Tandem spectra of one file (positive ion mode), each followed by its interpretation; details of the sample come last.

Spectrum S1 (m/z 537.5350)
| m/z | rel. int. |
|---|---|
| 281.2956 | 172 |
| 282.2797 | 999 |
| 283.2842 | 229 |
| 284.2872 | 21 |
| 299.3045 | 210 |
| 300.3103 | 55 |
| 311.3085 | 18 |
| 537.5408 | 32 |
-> Tentatively N-[2-(hexadecanoylamino)ethyl]hexadecanamide, CCCCCCCCCCCCCCCC(=O)NCCNC(=O)CCCCCCCCCCCCCCC or a related isomer (C34H68N2O2, [M+H]+). A better scan would help confirm this. Retention time: 717 s.
Chance of each structure for C34H68N2O2 [M+H]+: 67% N-[2-(hexadecanoylamino)ethyl]hexadecanamide, CCCCCCCCCCCCCCCC(=O)NCCNC(=O)CCCCCCCCCCCCCCC; 33% none of these
Peak formulas, by exact mass: 281.2956 C18H37N2+; 282.2797 C18H36NO+; 537.5408 C34H69N2O2+ (precursor)

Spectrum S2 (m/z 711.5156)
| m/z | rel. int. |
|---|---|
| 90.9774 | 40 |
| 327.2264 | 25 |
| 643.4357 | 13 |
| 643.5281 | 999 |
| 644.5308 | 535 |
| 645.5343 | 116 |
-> Candidate ion formulas, none certain: C41H76O5PS+ (score 0.09, explains 82%). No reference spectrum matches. Retention time: 753 s.

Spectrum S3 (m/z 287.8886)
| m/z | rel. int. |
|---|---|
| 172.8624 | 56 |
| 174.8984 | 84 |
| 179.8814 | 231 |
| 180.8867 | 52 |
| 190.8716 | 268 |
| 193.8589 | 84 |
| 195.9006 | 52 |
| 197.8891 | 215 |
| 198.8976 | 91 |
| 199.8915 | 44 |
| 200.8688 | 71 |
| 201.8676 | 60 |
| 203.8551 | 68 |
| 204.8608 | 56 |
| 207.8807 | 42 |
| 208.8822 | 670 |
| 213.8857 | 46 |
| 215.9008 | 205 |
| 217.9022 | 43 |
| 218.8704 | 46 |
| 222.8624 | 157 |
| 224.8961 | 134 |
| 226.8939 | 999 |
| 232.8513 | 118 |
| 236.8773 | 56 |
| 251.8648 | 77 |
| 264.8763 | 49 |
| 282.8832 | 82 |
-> Likely inorganic or metal-containing ion. Retention time: 800 s.

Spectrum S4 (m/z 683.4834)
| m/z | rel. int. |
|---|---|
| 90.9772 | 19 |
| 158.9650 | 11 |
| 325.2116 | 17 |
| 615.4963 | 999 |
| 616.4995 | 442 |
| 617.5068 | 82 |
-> Candidate ion formulas, none certain: C39H72O5PS+ (score 0.14, explains 96%). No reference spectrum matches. Retention time: 714 s.

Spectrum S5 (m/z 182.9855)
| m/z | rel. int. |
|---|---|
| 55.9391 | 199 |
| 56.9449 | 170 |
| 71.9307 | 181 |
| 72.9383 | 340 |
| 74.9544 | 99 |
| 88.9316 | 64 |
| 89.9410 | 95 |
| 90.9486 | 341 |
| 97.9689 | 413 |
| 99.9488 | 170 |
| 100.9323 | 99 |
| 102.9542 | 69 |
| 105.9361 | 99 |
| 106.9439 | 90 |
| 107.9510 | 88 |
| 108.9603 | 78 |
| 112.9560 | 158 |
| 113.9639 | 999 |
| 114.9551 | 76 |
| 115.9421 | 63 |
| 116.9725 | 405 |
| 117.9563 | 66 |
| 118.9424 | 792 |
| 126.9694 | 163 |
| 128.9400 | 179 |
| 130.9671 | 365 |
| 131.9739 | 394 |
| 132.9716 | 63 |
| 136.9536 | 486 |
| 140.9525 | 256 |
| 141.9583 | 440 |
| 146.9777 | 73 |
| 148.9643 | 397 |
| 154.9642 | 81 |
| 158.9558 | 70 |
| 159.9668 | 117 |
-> Likely inorganic or metal-containing ion. Retention time: 800 s.

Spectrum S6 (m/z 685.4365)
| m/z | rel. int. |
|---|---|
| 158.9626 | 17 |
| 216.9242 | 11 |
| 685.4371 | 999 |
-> Composition C42H63NaO4P+; not identified further. Another ion of the same compound would help confirm this. Retention time: 701 s.

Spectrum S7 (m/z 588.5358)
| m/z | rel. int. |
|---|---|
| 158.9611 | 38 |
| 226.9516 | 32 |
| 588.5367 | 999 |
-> Likely inorganic or metal-containing ion. A better scan would help confirm this. Retention time: 723 s.

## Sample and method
Source given for the study: food metagenome
Instrument: maXis
Study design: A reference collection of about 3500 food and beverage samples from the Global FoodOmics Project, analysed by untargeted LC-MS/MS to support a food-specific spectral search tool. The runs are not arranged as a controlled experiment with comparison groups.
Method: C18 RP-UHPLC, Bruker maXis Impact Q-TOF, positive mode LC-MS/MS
Extract: ethanol
Material: food and beverage
Data set: Global Foodomics dataset 3500
